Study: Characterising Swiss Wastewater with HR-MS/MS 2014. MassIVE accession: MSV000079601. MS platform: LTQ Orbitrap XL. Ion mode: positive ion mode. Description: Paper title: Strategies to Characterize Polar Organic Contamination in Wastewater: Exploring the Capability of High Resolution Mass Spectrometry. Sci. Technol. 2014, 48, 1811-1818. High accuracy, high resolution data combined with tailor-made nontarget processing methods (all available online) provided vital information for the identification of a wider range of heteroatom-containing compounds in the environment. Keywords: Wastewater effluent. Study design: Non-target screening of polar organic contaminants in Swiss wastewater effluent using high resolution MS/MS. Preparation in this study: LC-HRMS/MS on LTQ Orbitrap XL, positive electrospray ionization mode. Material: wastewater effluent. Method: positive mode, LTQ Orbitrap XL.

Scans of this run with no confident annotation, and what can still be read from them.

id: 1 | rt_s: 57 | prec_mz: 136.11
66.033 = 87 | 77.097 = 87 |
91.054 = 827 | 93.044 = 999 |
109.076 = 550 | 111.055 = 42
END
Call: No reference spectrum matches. No confident formula.

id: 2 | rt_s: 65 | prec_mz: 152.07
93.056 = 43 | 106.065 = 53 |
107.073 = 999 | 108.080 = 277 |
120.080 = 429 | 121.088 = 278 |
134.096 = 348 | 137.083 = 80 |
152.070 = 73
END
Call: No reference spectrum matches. No confident formula.

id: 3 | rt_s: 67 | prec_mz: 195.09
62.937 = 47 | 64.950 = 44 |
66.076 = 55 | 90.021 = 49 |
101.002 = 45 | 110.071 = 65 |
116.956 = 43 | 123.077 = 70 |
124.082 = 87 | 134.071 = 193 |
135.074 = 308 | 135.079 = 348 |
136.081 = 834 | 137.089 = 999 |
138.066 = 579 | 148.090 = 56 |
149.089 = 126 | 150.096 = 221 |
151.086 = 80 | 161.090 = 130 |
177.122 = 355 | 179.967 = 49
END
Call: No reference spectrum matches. No confident formula.

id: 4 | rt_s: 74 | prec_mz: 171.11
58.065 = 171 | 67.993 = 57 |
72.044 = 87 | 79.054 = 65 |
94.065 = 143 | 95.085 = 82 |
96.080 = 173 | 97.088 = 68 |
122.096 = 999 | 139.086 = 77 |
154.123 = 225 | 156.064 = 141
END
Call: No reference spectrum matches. No confident formula.

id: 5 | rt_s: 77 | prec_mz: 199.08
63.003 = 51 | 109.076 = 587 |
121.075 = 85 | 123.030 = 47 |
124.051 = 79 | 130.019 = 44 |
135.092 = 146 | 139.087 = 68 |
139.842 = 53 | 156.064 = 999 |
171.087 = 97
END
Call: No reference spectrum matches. No confident formula.

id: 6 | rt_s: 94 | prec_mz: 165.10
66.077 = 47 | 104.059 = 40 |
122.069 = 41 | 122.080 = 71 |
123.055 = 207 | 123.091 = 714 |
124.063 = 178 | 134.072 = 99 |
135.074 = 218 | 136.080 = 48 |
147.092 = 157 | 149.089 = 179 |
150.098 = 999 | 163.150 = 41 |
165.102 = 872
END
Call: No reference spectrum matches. No confident formula.

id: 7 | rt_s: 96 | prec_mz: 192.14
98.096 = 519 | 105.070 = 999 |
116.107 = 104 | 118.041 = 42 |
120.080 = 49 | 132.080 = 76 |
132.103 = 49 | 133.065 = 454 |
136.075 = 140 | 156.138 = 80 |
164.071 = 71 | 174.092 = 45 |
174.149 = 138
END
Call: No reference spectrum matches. No confident formula.

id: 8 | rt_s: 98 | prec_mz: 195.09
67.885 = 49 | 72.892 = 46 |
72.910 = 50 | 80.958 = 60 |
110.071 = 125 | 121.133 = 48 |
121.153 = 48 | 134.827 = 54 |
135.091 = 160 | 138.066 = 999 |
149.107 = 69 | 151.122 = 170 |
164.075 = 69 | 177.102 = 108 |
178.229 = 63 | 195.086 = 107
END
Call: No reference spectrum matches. No confident formula.

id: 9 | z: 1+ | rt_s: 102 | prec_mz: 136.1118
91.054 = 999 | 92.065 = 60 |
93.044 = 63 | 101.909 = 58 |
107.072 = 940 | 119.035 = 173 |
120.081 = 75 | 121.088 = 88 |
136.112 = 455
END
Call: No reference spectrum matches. No confident formula.

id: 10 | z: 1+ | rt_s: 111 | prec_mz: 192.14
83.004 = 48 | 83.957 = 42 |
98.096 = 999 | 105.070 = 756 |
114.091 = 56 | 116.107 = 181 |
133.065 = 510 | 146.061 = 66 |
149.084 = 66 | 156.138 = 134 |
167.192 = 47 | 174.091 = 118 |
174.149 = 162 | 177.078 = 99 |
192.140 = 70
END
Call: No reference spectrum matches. No confident formula.

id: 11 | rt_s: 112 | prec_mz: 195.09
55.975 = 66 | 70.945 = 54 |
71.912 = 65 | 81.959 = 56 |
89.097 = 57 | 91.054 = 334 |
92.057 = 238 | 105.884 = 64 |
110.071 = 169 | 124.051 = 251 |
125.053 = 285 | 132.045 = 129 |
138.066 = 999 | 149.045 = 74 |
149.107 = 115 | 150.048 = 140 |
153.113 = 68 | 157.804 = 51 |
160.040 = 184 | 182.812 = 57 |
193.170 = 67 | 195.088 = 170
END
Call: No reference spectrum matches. No confident formula.

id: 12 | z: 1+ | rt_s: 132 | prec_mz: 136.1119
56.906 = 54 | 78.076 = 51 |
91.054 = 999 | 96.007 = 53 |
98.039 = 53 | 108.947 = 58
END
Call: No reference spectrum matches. No confident formula.

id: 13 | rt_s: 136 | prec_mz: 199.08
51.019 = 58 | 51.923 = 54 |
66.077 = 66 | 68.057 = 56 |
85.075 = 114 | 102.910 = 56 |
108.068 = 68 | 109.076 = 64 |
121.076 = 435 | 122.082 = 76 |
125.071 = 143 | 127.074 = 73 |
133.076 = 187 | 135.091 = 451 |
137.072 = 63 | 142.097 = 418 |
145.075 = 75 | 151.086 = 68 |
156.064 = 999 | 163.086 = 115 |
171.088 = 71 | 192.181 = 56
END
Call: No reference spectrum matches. No confident formula.

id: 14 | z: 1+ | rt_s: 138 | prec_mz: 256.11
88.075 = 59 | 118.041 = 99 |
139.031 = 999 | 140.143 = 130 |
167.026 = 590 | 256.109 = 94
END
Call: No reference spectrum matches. No confident formula.

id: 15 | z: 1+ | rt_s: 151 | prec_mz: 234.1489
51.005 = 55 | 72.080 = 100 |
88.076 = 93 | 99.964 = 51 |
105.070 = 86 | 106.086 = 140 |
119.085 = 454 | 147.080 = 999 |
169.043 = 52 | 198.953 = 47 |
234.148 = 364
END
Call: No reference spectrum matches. No confident formula.

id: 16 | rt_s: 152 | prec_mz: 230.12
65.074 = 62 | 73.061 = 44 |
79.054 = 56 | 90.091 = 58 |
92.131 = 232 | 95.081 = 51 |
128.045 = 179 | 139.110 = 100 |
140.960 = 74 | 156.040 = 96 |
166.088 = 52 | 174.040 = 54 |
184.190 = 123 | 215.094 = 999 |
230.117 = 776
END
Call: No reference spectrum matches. No confident formula.

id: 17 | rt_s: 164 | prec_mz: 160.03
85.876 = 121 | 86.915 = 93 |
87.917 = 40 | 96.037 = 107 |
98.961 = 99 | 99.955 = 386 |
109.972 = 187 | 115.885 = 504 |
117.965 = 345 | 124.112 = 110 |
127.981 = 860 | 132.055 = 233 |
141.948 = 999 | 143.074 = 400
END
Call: Likely inorganic or metal-containing ion.

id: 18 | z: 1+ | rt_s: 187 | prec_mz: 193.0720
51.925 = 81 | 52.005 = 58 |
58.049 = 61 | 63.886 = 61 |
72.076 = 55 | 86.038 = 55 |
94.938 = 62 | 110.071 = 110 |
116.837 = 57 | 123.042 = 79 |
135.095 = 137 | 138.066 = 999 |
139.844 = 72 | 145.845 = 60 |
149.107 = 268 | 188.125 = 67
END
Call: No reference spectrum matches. No confident formula.

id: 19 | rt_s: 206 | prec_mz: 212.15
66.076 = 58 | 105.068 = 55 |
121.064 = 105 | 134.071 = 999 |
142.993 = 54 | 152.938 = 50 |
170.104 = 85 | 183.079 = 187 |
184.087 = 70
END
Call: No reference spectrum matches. No confident formula.
